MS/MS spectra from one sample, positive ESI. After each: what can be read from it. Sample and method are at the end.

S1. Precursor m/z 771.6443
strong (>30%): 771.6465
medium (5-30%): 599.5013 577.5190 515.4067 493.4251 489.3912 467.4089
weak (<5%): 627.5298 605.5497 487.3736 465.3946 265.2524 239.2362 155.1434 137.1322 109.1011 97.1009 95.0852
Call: Likely formula C47H88O6 ([M+Na]+, ion C47H88NaO6+). Confidence 0.89. RT = 1599 s.
Peak formulas, by exact mass: 95.0852 C7H11+; 97.1009 C7H13+; 109.1011 C8H13+; 137.1322 C10H17+; 155.1434 C10H19O+; 239.2362 C16H31O+; 265.2524 C18H33O+; 465.3946 C29H53O4+; 487.3736 C29H52NaO4+; 493.4251 C31H57O4+; 515.4067 C31H56NaO4+; 577.5190 C37H69O4+; 599.5013 C37H68NaO4+; 627.5298 C39H72NaO4+; 771.6465 C47H88NaO6+ (precursor)

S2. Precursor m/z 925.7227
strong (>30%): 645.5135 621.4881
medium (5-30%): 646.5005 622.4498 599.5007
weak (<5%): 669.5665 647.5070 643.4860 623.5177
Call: Tentative composition C59H98NaO6+. This scan alone may not settle the call. RT = 1601 s

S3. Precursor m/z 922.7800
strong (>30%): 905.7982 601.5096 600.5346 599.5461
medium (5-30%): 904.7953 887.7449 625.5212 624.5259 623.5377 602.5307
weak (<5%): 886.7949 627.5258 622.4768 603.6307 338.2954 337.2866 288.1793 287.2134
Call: The ion is C59H104NO6+. This scan alone may not settle the call. RT = 1601 s

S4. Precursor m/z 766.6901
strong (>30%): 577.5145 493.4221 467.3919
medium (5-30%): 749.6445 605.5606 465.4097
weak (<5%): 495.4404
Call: The ion is C47H92NO6+. Some main peaks are unassigned, so the spectrum may be mixed. RT = 1602 s

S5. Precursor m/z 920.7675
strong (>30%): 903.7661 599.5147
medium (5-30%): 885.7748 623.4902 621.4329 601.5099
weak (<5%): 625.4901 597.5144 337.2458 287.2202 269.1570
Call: The ion is C59H102NO6+. RT = 1603 s

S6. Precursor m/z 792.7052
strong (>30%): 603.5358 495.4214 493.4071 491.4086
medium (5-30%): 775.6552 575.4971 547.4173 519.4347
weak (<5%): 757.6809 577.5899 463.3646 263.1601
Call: The ion is C49H94NO6+. Some main peaks are unassigned, so the spectrum may be mixed. RT = 1604 s

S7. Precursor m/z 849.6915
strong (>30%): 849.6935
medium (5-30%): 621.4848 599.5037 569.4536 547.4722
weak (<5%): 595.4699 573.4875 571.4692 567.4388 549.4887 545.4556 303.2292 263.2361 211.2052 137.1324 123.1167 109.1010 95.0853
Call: Tentative composition C53H94NaO6+. RT = 1605 s.
Peak formulas, by exact mass: 95.0853 C7H11+; 109.1010 C8H13+; 123.1167 C9H15+; 211.2052 C14H27O+; 263.2361 C18H31O+; 303.2292 C18H32NaO2+; 547.4722 C35H63O4+; 599.5037 C39H67O4+; 621.4848 C39H66NaO4+; 849.6935 C53H94NaO6+ (precursor)

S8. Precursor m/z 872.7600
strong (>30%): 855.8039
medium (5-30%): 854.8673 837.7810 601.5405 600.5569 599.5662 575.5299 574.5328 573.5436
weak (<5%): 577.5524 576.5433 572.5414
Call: Tentative composition C55H100NO6+. What was isolated is the M+2 isotope of that ion. RT = 1606 s

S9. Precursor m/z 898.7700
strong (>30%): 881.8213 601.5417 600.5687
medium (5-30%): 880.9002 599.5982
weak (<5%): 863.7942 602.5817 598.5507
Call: Tentative composition C57H102NO6+. What was isolated is the M+2 isotope of that ion. RT = 1609 s

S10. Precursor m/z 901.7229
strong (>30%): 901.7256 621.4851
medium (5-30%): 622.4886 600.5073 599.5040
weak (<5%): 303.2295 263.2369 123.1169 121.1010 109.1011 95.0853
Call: Tentative composition C57H98NaO6+. RT = 1609 s.
Peak formulas, by exact mass: 95.0853 C7H11+; 263.2369 C18H31O+; 303.2295 C18H32NaO2+; 599.5040 C39H67O4+; 901.7256 C57H98NaO6+ (precursor)

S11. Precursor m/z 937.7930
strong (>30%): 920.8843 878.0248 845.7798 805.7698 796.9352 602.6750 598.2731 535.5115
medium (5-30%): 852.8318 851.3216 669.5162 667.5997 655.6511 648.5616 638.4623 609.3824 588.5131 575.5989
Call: Tentative composition C59H105N2O6+. Another ion of the same compound would help confirm this. RT = 1610 s

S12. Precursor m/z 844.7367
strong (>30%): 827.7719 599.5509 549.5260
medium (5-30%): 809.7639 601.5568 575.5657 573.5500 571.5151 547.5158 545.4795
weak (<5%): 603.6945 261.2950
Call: The ion is C53H98NO6+. This scan alone may not settle the call. RT = 1612 s

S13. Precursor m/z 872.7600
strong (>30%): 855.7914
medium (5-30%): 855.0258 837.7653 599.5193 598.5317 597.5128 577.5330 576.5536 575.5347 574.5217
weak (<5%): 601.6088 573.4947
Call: Tentative composition C55H100NO6+. What was isolated is the M+2 isotope of that ion. RT = 1616 s

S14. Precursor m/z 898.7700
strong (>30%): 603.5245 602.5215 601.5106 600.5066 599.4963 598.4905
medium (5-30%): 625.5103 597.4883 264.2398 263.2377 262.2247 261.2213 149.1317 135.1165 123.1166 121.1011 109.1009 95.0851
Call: The ion is C57H102NO6+. What was isolated is the M+2 isotope of that ion. RT = 1619 s

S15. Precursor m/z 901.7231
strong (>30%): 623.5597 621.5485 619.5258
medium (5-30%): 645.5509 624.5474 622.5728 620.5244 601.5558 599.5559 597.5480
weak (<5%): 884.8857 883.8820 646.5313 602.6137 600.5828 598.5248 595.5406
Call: The ion is C57H98NaO6+. This scan alone may not settle the call. RT = 1619 s

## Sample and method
Organism: Homo sapiens
MS platform: LTQ Velos ETD
Sample: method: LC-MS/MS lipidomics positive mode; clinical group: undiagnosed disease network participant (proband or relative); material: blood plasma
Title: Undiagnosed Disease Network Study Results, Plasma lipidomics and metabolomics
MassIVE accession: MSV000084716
